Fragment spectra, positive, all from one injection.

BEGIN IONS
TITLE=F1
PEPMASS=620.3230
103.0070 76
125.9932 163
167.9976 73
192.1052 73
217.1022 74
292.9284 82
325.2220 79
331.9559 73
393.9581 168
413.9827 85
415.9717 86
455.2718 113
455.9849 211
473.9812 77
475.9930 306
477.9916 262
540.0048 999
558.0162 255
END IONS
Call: Best ion formula, uncertain: C30H46N5O9+. This ion alone may not settle the call. Much of the strong signal is not assigned to this ion. tR 4.6 min.

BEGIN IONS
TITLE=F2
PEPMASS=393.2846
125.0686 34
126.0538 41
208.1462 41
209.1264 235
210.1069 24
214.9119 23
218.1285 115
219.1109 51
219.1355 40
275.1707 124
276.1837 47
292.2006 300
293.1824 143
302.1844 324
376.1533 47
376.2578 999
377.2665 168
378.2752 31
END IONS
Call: Tentatively CC(C)(C)C(=O)Nc1cc(NC(=O)C(C)(C)C)cc(NC(=O)C(C)(C)C)c1 (C21H33N3O3, [M+NH4]+). Confidence 0.65. tR 5.8 min.
Peak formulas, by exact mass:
- 218.1285 C12H16N3O+ (loss of C9H21NO2)
- 292.2006 C16H26N3O2+ (loss of C5H11NO)
- 376.2578 C21H34N3O3+ (loss of NH3)
- 377.2665 C21H35N3O3+•
Candidates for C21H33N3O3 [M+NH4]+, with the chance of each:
- 65% CC(C)(C)C(=O)Nc1cc(NC(=O)C(C)(C)C)cc(NC(=O)C(C)(C)C)c1
- 5% N-[3,5-bis(2-methylbutanoylamino)phenyl]-2-methylbutanamide, CCC(C)C(=O)Nc1cc(NC(=O)C(C)CC)cc(NC(=O)C(C)CC)c1
- 30% something else

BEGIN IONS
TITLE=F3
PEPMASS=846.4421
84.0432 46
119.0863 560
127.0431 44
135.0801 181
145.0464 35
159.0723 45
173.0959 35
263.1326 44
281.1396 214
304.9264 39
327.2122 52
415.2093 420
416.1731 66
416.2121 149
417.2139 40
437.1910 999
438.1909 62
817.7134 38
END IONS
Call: Best ion formula, uncertain: C48H64NO12+. This ion alone may not settle the call. Confidence 0.63. tR 6.0 min.
Peak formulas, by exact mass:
- 119.0863 C9H11+
- 135.0801 C9H11O+
- 281.1396 C15H21O5+
- 327.2122 C25H27+
- 415.2093 C31H27O+
- 416.1731 C22H26NO7+
- 437.1910 C33H25O+
- 438.1909 C25H28NO6+

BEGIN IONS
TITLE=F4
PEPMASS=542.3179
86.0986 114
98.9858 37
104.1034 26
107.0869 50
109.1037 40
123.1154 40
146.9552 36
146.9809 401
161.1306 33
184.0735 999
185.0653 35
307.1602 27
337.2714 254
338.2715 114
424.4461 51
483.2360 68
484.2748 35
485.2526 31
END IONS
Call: Best ion formula, uncertain: C26H50NNaO7P+. Confidence 0.87. tR 6.3 min.
Peak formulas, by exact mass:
- 107.0869 C8H11+
- 337.2714 C19H38NaO3+
- 338.2715 C20H36NO3+

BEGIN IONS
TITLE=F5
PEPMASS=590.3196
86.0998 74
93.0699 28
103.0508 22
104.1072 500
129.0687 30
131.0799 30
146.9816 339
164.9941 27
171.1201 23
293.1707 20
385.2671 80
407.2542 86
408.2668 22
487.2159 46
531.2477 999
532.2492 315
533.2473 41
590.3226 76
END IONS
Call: Tentatively the lipid LPC 22:6 (C30H50NO7P, [M+Na]+). Confidence 0.62. tR 6.4 min.
Peak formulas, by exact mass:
- 104.1072 C5H14NO+
- 146.9816 C2H5NaO4P+
- 531.2477 C27H41NaO7P+ (loss of C3H9N)
- 590.3226 precursor

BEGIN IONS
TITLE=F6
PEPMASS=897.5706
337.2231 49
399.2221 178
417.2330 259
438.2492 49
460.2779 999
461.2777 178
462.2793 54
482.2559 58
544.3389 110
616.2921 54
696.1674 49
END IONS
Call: Tentatively the lipid LPE O-16:1 (C21H44NO6P, [2M+Na]+). This ion alone may not settle the call. Confidence 0.59. tR 6.7 min.
Peak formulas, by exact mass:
- 544.3389 C26H52NNaO7P+

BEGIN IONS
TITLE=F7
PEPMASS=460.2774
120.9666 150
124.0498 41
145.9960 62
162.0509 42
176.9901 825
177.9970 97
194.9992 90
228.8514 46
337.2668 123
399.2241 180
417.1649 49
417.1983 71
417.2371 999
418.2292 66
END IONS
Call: Tentatively the lipid LPE O-16:1 (C21H44NO6P, [M+Na]+). tR 6.7 min.

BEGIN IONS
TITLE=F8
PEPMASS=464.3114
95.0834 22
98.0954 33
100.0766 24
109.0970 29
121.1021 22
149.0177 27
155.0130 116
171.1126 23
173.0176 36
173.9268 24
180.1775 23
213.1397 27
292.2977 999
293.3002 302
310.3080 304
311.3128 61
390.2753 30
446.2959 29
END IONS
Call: Ion formula C23H47NO6P+; adduct and structure open. This scan alone may not settle the call. tR 6.8 min.

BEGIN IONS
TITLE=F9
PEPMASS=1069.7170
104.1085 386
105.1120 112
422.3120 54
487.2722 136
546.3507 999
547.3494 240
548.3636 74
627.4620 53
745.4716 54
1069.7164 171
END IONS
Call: Ion formula C52H108N2NaO14P2+; adduct and structure open. Much of the strong signal is not assigned to this ion. tR 7.2 min.

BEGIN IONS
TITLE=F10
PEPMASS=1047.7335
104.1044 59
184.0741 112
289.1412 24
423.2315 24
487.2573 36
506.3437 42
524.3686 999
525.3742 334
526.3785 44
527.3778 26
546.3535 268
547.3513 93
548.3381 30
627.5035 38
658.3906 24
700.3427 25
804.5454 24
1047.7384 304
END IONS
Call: Ion formula C52H109N2O14P2+; adduct and structure open. Much of the strong signal is not assigned to this ion. tR 7.2 min.

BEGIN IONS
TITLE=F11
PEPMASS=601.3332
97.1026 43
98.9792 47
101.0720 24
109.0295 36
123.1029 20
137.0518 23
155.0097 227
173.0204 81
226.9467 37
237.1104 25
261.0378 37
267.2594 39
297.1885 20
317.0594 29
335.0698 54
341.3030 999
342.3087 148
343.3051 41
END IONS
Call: Best ion formula, uncertain: C27H54O12P+. This scan alone may not settle the call. tR 7.7 min.

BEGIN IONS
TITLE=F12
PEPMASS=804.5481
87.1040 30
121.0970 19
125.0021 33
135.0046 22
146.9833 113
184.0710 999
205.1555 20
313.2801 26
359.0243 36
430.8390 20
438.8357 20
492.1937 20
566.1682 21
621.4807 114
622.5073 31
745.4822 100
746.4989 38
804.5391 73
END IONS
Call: Best ion formula, uncertain: C46H79NO8P+. This scan alone may not settle the call. tR 7.7 min.

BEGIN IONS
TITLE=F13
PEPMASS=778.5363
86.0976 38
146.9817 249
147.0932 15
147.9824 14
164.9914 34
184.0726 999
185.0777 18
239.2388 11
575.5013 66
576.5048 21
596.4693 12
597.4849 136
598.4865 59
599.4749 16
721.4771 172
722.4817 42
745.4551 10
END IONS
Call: Ion C44H77NO8P+, likely [M+H]+ of C44H76NO8P; structure open. Likely class: Glycerophospholipids. Confidence 0.90. tR 8.6 min.
Peak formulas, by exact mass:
- 721.4771 C41H70O8P+ (loss of C3H7N)

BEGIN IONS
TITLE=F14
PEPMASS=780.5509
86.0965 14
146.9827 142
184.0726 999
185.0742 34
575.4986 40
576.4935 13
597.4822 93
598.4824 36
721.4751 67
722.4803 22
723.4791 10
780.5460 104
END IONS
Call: Best ion formula, uncertain: C42H80NNaO8P+. Confidence 0.62. tR 8.7 min.
Peak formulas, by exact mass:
- 146.9827 C2H5NaO4P+
- 721.4751 C39H71NaO8P+ (loss of C3H9N)
- 780.5460 precursor

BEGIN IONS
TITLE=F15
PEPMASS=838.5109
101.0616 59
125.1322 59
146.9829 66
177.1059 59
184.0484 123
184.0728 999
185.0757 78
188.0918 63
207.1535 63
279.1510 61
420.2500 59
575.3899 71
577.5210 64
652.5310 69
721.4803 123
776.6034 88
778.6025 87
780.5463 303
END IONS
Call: By mass alone: 125.1322 C9H17+. tR 9.0 min.

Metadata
Source: Mus musculus
Instrument: maXis 4G
Extract: methanol-water (7:3)
Treatment: glycocholic acid gavage
Material: esophagus
Data set: Bile acids gavage experiment
Accession: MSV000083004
